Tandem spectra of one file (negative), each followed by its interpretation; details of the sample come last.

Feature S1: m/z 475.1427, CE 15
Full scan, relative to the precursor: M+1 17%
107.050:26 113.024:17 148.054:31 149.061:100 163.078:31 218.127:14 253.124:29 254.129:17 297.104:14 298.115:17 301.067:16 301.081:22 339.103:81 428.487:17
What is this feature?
Tentative composition C24H25O10-. The selected precursor is its M+2 isotope peak. Estimated probability 0.62. Retention time: 5.6 min.

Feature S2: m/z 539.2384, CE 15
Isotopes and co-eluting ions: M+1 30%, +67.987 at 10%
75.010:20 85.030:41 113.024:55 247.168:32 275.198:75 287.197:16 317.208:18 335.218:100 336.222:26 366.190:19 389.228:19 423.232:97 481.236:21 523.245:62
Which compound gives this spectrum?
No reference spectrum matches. Formula: undetermined. Retention time: 5.9 min.

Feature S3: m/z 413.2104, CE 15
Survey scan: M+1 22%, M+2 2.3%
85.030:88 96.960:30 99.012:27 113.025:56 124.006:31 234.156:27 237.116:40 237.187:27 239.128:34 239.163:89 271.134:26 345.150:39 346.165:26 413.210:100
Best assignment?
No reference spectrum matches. Formula: undetermined. Mass differences fit C5H8 to 345.150. Retention time: 6.1 min.

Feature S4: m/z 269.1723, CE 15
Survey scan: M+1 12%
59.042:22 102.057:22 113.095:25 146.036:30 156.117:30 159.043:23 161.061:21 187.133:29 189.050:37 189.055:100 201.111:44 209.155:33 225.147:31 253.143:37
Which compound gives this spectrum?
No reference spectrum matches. Formula: undetermined. Mass differences fit C5H8 to 201.111. Retention time: 6.1 min.

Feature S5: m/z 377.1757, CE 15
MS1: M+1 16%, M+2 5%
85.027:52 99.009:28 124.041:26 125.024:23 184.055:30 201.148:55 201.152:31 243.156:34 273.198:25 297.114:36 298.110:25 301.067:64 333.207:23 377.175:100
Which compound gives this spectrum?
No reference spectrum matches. Formula: undetermined. Retention time: 6.2 min.

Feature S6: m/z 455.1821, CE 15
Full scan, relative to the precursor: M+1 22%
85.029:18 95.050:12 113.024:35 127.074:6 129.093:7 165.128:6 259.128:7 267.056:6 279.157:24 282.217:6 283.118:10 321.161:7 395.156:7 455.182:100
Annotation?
Tentative composition C24H27N2O7-. Estimated probability 0.58. Retention time: 6.3 min.
Peak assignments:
85.029 C4H5O2-
95.050 C6H7O-
113.024 C5H5O3-
129.093 C7H13O2-
165.128 C11H17O-
259.128 C11H19N2O5-
283.118 C14H19O6-
321.161 C20H21N2O2-
455.182 C24H27N2O7- precursor
Chance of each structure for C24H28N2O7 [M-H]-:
CN1CCN2c3ccccc3Cc3cc(OC4OC(C(=O)O)C(O)C(O)C4O)ccc3C2C1, p=0.21
8-hydroxymianserin glucuronide, CN1CCN2c3ccc(OC4OC(C(=O)O)C(O)C(O)C4O)cc3Cc3ccccc3C2C1, p=0.16
CN1CCN2c3cccc(OC4OC(C(=O)O)C(O)C(O)C4O)c3Cc3ccccc3C2C1 (in silico), p=0.03
something else, p=0.60

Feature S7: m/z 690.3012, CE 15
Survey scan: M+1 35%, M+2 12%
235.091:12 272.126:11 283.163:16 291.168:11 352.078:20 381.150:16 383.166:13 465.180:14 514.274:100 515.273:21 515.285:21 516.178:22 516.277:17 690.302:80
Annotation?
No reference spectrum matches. Formula candidates: C38H48N3O5S2- (score 0.30, explains 100%). Mass differences fit C6H8O6 to 514.274. Retention time: 6.4 min.

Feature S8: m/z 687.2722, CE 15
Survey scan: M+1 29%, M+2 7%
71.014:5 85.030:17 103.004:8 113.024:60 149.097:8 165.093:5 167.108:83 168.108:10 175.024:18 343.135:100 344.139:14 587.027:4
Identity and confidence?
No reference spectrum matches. Formula: undetermined. Retention time: 6.6 min.

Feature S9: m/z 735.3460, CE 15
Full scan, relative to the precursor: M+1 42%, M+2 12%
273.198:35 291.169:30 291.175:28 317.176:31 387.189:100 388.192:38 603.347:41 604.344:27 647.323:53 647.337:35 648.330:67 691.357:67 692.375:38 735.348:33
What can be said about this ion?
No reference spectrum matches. Formula: undetermined. Mass differences fit CO2 to 691.357. Retention time: 6.9 min.

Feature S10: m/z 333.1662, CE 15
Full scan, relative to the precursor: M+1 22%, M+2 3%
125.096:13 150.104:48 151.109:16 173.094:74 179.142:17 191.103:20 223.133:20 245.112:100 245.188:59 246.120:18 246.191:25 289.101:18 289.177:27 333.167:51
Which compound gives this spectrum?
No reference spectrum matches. Formula candidates: C14H25N2O7- (score 0.67, explains 69%). The first would be C14H26N2O7 as [M-H]-. Assuming C14H25N2O7-: main product ions: 289.177 C13H25N2O5-, 245.188 C12H25N2O3-, 245.112 C10H17N2O5-, 223.133 C13H19O3-, 191.103 C7H15N2O4-, 179.142 C7H19N2O3-, 173.094 C7H13N2O3-, 125.096 C8H13O-. Mass differences fit CO2 to 289.177. Retention time: 7.7 min.

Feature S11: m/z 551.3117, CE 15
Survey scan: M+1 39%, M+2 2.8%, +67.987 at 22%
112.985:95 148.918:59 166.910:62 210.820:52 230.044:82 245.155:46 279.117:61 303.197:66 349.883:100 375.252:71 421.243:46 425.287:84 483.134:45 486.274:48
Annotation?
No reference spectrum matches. Formula: undetermined. Retention time: 8.1 min.

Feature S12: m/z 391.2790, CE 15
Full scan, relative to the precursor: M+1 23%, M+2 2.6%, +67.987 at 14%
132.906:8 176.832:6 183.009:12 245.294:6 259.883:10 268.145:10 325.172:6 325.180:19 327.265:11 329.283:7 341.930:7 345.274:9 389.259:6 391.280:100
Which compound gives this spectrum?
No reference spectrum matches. Formula: undetermined. Mass differences fit CH2O2 to 345.274, CH2O2 + H2O to 327.265. Retention time: 8.2 min.

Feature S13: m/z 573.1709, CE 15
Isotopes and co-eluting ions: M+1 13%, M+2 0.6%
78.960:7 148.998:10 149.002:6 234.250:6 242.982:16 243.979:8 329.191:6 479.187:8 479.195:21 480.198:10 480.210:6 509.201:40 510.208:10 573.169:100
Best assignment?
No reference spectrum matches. Formula: undetermined. Retention time: 8.5 min.

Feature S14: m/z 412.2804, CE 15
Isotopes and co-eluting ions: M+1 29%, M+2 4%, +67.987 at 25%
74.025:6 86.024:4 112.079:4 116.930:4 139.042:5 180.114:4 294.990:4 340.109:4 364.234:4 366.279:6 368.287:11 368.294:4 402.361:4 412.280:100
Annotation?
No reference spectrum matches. Formula: undetermined. Retention time: 9.8 min.

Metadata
Instrument: Waters SYNAPT G2-S
